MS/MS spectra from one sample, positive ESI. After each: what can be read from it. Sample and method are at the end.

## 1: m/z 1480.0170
93.0691 1
95.0851 6 "C7H11+"
97.1007 2
109.1008 3
111.1163 2
121.1010 3
123.1167 2
135.1167 4
149.1326 2
176.9921 4 "C3H7NaO5P+"
195.0027 4
200.9329 1
247.2415 3
256.9584 12 "C3H8NaO8P2+"
265.2521 10 "C18H33O+"
274.9687 100 "C3H10NaO9P2+"
275.9724 3
276.9727 1
339.2872 1
441.2413 1
595.2383 2
601.5188 8
602.5213 9
603.5331 84
604.5364 9
605.5433 6
613.2499 3
877.4954 4
Assignment: Ion C81H150NaO17P2+, likely [M+Na]+ of C81H150O17P2; structure open. Class: Glycerophospholipids. Retention 67.8 min.

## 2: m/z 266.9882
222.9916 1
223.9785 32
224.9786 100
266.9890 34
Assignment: Likely inorganic or metal-containing ion. Retention 67.8 min.

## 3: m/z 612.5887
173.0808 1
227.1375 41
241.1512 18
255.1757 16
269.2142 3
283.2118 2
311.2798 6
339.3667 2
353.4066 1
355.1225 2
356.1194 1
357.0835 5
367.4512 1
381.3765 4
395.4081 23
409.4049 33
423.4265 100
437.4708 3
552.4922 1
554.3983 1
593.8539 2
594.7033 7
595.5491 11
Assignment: Best ion formula, uncertain: C38H78NO4+. Retention 67.9 min.

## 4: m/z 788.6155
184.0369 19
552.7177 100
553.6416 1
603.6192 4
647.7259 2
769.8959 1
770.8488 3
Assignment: Best ion formula, uncertain: C44H87NO8P+. This scan alone may not settle the call. Some main peaks are unassigned, so the spectrum may be mixed. Retention 68.0 min.

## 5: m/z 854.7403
183.9841 2
441.3715 1
553.4934 52
579.5717 100 "C38H75O3+"
580.1722 3
581.4931 14
794.6585 4
795.6711 5 "C48H91O8+ (C3H9N lost)"
836.1666 2
837.5327 17
Assignment: Best ion formula, uncertain: C51H100NO8+. Retention 68.1 min.

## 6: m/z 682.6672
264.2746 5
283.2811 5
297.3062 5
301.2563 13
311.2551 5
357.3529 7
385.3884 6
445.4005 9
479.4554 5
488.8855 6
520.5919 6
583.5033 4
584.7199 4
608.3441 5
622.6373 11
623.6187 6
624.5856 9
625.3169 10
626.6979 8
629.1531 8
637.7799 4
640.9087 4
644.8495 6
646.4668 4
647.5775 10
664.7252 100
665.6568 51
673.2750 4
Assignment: Best ion formula, uncertain: C43H88NO4+. Retention 68.2 min.

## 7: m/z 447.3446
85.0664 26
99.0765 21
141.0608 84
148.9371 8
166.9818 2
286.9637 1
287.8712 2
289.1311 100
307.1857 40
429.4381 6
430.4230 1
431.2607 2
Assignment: Best ion formula, uncertain: C28H47O4+. This scan alone may not settle the call. Some main peaks are unassigned, so the spectrum may be mixed. Retention 68.2 min.

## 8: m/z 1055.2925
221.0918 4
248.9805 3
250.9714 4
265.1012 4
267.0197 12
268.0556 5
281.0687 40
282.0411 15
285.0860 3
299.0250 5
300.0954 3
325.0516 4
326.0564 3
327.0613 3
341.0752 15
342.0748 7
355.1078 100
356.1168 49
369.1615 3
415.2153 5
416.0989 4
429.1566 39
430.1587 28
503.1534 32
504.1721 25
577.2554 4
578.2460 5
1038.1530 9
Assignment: Likely siloxane background ion. This scan alone may not settle the call. Retention 68.2 min.

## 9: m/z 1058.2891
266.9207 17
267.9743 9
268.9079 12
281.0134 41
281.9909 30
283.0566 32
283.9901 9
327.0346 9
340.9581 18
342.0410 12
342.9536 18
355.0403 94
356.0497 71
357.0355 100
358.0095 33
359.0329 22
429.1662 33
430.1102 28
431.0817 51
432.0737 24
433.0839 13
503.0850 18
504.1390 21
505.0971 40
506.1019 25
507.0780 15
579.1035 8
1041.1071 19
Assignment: Likely siloxane background ion. This scan alone may not settle the call. Retention 68.3 min.

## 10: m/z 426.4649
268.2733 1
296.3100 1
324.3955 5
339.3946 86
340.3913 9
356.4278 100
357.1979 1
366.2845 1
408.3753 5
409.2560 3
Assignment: Ion formula C28H60NO+; adduct and structure open. This scan alone may not settle the call. Retention 68.3 min.

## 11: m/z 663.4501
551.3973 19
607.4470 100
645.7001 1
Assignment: Ion formula C42H64O4P+; adduct and structure open. This scan alone may not settle the call. Some main peaks are unassigned, so the spectrum may be mixed. Retention 68.4 min.

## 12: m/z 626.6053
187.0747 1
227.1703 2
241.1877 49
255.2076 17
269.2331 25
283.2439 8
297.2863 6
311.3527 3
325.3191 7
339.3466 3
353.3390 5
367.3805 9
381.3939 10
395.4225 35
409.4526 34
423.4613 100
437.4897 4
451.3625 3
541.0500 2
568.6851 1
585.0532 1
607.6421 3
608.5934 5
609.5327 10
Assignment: Best ion formula, uncertain: C39H80NO4+. This scan alone may not settle the call. Retention 68.5 min.

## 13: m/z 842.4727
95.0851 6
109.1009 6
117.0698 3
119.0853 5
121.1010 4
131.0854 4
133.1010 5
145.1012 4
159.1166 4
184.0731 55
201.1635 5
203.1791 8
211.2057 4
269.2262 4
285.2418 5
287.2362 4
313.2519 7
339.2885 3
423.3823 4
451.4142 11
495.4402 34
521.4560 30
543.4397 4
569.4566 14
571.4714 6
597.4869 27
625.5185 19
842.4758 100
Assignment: Fragments with one fitting formula: 159.1166 C12H15+, 145.1012 C11H13+, 133.1010 C10H13+, 131.0854 C10H11+, 121.1010 C9H13+, 119.0853 C9H11+, 117.0698 C9H9+, 109.1009 C8H13+, 95.0851 C7H11+. No formula scored well. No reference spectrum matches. Retention 68.7 min.

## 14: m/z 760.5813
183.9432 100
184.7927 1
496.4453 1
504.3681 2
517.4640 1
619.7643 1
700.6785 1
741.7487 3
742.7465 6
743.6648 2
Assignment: Ion formula C42H83NO8P+; adduct and structure open. This scan alone may not settle the call. Retention 68.7 min.

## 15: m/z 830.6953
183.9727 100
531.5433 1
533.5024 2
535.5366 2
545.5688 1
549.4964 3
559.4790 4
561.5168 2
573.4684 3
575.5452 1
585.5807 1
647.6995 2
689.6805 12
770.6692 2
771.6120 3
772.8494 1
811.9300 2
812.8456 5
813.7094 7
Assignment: Best ion formula, uncertain: C48H97NO7P+. This scan alone may not settle the call. Some main peaks are unassigned, so the spectrum may be mixed. Retention 68.8 min.

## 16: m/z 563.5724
95.0852 23 "C7H11+"
97.0645 3 "C6H9O+"
97.1009 20 "C7H13+"
103.0751 4 "C5H11O2+"
109.1010 18 "C8H13+"
111.0803 3 "C7H11O+"
111.1166 12 "C8H15+"
121.1011 6 "C9H13+"
123.1167 13 "C9H15+"
125.0960 6 "C8H13O+"
125.1324 4 "C9H17+"
135.1167 8 "C10H15+"
137.1324 6 "C10H17+"
139.1117 7 "C9H15O+"
149.1325 7 "C11H17+"
151.1482 3 "C11H19+"
153.1274 7 "C10H17O+"
163.1482 7 "C12H19+"
167.1429 6 "C11H19O+"
177.1637 5 "C13H21+"
181.1589 5 "C12H21O+"
191.1794 4 "C14H23+"
195.1743 4 "C13H23O+"
209.1900 3 "C14H25O+"
489.5027 5 "C34H65O+ (C4H10O lost)"
509.5283 48 "C34H69O2+ (C4H6 lost)"
510.5319 14
563.5756 100 "precursor"
Assignment: Best ion formula, uncertain: C38H75O2+. This scan alone may not settle the call. Retention 68.8 min.

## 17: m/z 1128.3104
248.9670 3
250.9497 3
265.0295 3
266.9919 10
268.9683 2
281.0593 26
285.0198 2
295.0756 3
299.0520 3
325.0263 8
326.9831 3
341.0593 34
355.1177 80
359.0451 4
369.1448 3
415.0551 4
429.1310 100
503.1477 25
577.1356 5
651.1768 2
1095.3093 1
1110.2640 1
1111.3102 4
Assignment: Likely siloxane background ion. This scan alone may not settle the call. Retention 68.9 min.

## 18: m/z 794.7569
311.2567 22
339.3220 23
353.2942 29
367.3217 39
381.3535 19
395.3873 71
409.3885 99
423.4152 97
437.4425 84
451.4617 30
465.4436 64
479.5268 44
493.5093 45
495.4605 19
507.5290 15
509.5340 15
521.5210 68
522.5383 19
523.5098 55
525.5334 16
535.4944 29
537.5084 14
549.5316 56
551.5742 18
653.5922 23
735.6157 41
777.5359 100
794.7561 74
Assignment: Ion formula C50H100NO5+; adduct and structure open. This scan alone may not settle the call. Retention 69.2 min.

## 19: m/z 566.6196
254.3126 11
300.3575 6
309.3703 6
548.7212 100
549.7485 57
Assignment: Likely inorganic or metal-containing ion. Retention 69.2 min.

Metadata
Species: Homo sapiens
Instrument: LTQ Orbitrap Velos
Time: 3 hours
Material: Calu-3 2B4 cells
Method: lipidomics, positive mode
Treatment: MERS-CoV delta35 mutant infection
Data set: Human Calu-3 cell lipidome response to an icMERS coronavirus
